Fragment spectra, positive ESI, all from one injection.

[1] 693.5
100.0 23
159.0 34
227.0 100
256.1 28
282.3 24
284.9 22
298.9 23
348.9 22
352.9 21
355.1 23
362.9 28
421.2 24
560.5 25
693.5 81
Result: Likely inorganic or metal-containing ion. RT 733 s.

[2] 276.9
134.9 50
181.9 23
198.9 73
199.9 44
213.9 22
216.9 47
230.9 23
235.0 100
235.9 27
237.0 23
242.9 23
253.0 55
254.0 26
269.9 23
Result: Likely inorganic or metal-containing ion. RT 827 s.

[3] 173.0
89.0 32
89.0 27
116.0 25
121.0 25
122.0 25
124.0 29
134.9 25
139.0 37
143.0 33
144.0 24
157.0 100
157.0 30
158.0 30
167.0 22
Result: Likely inorganic or metal-containing ion. RT 833 s.

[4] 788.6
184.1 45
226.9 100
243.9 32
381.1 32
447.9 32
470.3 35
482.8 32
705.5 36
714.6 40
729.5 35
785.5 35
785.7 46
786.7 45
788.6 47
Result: Tentative composition C44H87NO8P+. RT 632 s.

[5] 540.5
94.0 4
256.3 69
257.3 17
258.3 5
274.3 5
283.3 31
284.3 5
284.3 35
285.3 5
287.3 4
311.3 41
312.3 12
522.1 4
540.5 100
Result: Tentative composition C34H70NO3+. A better scan would help confirm this. RT 579 s.

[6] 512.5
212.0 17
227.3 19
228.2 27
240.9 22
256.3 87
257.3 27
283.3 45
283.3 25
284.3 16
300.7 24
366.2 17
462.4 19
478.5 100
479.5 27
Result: Tentative composition C32H66NO3+. A better scan would help confirm this. RT 553 s.

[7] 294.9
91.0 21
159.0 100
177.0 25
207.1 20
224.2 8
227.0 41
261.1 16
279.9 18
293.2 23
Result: Likely inorganic or metal-containing ion. RT 636 s.

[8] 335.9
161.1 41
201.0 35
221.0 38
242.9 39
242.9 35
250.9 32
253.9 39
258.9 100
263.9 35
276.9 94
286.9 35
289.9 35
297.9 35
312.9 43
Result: Likely inorganic or metal-containing ion. RT 831 s.

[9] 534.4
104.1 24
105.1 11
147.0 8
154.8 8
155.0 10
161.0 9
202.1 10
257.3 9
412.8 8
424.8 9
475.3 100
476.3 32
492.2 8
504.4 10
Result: Tentatively 1-O-(2-methoxyhexadecyl)-glycerol-3-phosphocholine, CCCCCCCCCCCCCCC(COCC(O)COP(=O)([O-])OCC[N+](C)(C)C)OC or a related isomer (C25H54NO7P, [M+Na]+). RT 364 s.
Candidates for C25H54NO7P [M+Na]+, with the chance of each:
  1-O-(2-methoxyhexadecyl)-glycerol-3-phosphocholine, CCCCCCCCCCCCCCC(COCC(O)COP(=O)([O-])OCC[N+](C)(C)C)OC (68%)
  other (32%)

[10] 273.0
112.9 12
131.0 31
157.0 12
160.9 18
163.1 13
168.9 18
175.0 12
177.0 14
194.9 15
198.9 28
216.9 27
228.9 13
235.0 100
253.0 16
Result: Likely inorganic or metal-containing ion. RT 832 s.

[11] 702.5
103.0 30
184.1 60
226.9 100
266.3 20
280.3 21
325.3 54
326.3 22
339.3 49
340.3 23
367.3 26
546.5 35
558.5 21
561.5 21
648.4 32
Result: Tentative composition C39H77NO7P+. A better scan would help confirm this. RT 540 s.

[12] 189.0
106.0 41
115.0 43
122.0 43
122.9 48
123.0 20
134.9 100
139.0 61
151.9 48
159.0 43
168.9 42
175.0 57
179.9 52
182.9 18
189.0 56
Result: Likely inorganic or metal-containing ion. RT 829 s.

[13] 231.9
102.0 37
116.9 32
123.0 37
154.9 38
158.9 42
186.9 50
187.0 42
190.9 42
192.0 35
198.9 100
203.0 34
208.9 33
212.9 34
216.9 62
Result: Likely inorganic or metal-containing ion. RT 841 s.

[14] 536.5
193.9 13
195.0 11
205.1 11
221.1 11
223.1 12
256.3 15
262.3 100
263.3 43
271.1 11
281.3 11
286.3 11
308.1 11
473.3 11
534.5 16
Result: A weak lead: Cer 34:2;O2, C34H65NO3, [M+H]+. RT 629 s.

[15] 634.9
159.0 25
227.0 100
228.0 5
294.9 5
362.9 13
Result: Likely inorganic or metal-containing ion. RT 790 s.

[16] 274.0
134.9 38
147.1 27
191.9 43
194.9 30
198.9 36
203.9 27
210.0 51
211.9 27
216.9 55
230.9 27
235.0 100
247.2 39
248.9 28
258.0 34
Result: Tentative composition C5H6ClN5NaOS2+. RT 812 s.

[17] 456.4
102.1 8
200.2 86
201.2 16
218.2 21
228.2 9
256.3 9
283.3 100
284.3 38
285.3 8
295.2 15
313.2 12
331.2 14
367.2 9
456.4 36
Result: Tentative composition C28H58NO3+. A better scan would help confirm this. RT 457 s.

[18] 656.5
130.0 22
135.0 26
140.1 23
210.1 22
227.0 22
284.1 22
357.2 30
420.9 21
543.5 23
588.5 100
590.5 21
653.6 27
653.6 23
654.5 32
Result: Tentative composition C41H70NO5+. RT 716 s.

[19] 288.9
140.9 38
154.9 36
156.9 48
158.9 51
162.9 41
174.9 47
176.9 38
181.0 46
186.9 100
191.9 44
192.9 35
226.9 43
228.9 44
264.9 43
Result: Likely inorganic or metal-containing ion. RT 796 s.

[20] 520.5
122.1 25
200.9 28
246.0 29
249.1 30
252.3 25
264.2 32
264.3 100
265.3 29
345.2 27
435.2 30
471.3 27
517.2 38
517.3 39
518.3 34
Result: Tentative composition C34H66NO2+. Another ion of the same compound would help confirm this. RT 656 s.

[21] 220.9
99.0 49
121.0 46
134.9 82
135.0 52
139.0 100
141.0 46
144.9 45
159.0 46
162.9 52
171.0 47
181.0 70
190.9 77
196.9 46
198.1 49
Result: Likely inorganic or metal-containing ion. RT 827 s.

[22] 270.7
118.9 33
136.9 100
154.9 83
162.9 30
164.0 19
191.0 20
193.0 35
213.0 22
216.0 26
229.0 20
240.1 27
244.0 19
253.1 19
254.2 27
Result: Likely inorganic or metal-containing ion. RT 413 s.

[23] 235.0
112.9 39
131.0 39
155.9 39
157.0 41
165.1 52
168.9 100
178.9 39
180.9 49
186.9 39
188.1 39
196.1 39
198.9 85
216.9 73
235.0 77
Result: Likely inorganic or metal-containing ion. RT 810 s.

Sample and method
Source given for the study: Bryozoan and Tunicates
Acquired on: maXis
Preparation in this study: Invertebrate extracts analysed by UPLC-MS/MS on a maXis instrument.
Study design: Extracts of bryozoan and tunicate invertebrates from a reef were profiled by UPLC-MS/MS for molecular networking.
Sample: material: invertebrate extract (bryozoan or tunicate); method: UPLC-MS/MS, maXis
Title: Moorea Reef Invertebrate Interactions UPLC MS/MS
Accession: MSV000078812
